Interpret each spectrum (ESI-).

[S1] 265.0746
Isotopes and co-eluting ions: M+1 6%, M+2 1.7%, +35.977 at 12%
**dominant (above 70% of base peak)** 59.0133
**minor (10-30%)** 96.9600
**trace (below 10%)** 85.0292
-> By mass alone: 85.0292 C4H5O2-, 59.0133 C2H3O2-. Tentative formulas, best first: C10H17O6S- 0.28; C12H14N2O3P- 0.09. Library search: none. tR 2564 s.

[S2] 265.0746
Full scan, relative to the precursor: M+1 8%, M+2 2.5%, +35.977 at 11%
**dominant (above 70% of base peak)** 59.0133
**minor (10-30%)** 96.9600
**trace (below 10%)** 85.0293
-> Tentative formulas, best first: C10H17O6S- 0.78; C12H14N2O3P- 0.12. Top candidate: [M-H]- of C10H18O6S. Assuming C10H17O6S-: fragments: 96.9600 HO4S-, 85.0293 C4H5O2-, 59.0133 C2H3O2-. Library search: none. tR 2663 s.

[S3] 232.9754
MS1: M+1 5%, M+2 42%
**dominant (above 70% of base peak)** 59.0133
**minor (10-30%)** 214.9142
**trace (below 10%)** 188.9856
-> By mass alone: 59.0133 C2H3O2-. Tentative formulas, best first: C7H5O7S- 0.37. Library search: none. tR 2530 s.

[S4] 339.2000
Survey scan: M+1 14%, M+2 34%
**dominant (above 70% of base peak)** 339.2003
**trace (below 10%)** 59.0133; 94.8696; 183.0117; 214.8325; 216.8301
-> Ion formula probably C19H31O3S-. A better scan would help confirm this. tR 2526 s.
Structure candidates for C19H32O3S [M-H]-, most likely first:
4-tridecan-3-ylbenzenesulfonic acid, CCCCCCCCCCC(CC)c1ccc(S(=O)(=O)O)cc1: 0.08
4-(5-methyldodecan-3-yl)benzenesulfonic acid, CCCCCCCC(C)CC(CC)c1ccc(S(=O)(=O)O)cc1: 0.03
4-tridecylbenzenesulfonic acid, CCCCCCCCCCCCCc1ccc(S(=O)(=O)O)cc1: 0.03
other: 0.86
Peak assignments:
339.2003 = precursor
183.0117 = C8H7O3S- loss of C11H24
59.0133 = C2H3O2-

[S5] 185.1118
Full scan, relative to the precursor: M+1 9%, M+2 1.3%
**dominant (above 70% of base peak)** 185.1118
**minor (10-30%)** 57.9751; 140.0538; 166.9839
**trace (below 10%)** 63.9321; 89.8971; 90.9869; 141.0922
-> Tentatively 3-cyclohexyl-1,1-dimethylthiourea, CN(C)C(=S)NC1CCCCC1 or a related isomer (C9H18N2S, [M-H]-). tR 2591 s.
Structure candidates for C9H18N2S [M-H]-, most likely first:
3-cyclohexyl-1,1-dimethylthiourea, CN(C)C(=S)NC1CCCCC1: 0.29
other: 0.71
Peak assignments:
185.1118 = precursor
140.0538 = C7H10NS- loss of C2H7N
57.9751 = CNS- loss of C8H17N

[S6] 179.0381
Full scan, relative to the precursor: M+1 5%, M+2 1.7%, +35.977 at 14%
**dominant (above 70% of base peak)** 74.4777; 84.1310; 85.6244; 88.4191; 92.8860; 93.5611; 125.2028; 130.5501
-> Ion formula probably C6H11O4S-. A better scan would help confirm this. Much of the strong signal is not assigned to this ion. tR 2672 s.

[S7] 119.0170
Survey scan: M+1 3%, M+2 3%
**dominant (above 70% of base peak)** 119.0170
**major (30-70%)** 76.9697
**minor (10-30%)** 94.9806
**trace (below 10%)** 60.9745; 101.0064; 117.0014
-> Reads as inorganic or metal-containing ion. tR 2597 s.

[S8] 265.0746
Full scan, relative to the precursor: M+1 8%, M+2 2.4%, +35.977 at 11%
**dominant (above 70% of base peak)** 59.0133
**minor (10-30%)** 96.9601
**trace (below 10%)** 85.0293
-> Tentative formulas, best first: C10H17O6S- 0.77; C13H14ClN2O2- 0.20. Top candidate: [M-H]- of C10H18O6S. Assuming C10H17O6S-: peaks explained: 96.9601 HO4S-, 85.0293 C4H5O2-, 59.0133 C2H3O2-. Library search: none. tR 2693 s.

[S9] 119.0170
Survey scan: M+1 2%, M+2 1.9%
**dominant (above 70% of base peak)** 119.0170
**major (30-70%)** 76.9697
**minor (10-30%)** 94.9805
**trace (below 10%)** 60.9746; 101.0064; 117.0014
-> Reads as inorganic or metal-containing ion. tR 2673 s.

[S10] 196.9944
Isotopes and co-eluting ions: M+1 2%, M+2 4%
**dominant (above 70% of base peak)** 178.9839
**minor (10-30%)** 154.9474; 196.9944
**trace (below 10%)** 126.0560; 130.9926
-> Losses from the precursor: H2O to 178.9839, C3H6 to 154.9474. Tentative formulas, best first: C7H8Cl2FO- 0.59; C5H9O4S2- 0.40. Top candidate: [M-H]- of C7H9Cl2FO. Assuming C7H8Cl2FO-: fragment formulas: 178.9839 C7H6Cl2F-, 154.9474 C4H2Cl2FO-. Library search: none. tR 2530 s.

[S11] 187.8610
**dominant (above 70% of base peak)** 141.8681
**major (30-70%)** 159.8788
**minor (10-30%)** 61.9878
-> Reads as inorganic or metal-containing ion. tR 2622 s.

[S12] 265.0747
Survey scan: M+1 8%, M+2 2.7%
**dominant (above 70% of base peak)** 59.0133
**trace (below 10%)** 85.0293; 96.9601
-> Ion formula probably C10H17O6S-. A better scan would help confirm this. tR 2526 s.
Peak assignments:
96.9601 = HO4S- loss of C10H16O2
85.0293 = C4H5O2- loss of C6H12O4S
59.0133 = C2H3O2-

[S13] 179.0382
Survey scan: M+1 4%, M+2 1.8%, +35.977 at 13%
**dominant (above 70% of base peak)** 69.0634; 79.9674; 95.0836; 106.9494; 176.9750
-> Reads as inorganic or metal-containing ion. tR 2641 s.

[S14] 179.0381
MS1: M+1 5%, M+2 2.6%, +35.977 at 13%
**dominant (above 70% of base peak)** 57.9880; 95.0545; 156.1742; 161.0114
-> Ion formula probably C6H11O4S-. A better scan would help confirm this. tR 2679 s.

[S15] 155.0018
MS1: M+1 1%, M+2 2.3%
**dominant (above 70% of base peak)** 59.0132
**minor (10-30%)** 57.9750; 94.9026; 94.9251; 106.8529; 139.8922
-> Ion formula probably C3H7O5S-. tR 2673 s.

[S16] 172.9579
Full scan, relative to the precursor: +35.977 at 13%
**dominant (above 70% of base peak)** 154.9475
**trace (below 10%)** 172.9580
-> Reads as inorganic or metal-containing ion. A better scan would help confirm this. tR 2537 s.

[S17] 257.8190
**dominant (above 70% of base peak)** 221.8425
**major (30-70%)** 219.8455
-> Reads as inorganic or metal-containing ion. tR 2674 s.

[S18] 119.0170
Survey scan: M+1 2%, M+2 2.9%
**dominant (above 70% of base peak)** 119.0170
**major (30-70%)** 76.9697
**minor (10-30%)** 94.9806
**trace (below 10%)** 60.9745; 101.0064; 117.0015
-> Reads as inorganic or metal-containing ion. tR 2650 s.

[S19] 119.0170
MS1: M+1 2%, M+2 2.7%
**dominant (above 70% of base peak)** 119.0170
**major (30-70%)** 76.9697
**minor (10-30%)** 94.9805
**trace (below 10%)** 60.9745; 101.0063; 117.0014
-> Reads as inorganic or metal-containing ion. tR 2574 s.

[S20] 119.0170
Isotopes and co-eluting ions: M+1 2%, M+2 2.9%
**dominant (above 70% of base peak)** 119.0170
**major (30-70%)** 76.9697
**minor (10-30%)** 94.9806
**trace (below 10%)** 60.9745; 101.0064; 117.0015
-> Reads as inorganic or metal-containing ion. tR 2537 s.

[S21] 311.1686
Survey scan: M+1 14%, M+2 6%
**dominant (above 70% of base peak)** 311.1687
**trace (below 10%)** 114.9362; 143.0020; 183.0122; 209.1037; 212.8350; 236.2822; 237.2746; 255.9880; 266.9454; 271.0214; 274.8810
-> C17H27O3S-; most likely C17H28O3S as [M-H]-. No structure assigned. tR 2523 s.

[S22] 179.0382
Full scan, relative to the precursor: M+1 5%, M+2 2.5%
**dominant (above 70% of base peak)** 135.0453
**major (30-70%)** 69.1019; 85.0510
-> Ion formula probably C6H11O4S-. A better scan would help confirm this. tR 2610 s.

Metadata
Organism or sample type: Mus musculus
Acquired on: Thermo Exactive Plus Orbitrap
Study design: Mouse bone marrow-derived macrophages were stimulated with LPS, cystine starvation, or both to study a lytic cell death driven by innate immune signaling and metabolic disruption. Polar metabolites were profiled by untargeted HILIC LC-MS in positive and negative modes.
Sample metadata: genotype: wild type; material: bone marrow-derived macrophages; treatment: cystine starvation plus LPS; time: 9 h; method: HILIC, negative mode
Data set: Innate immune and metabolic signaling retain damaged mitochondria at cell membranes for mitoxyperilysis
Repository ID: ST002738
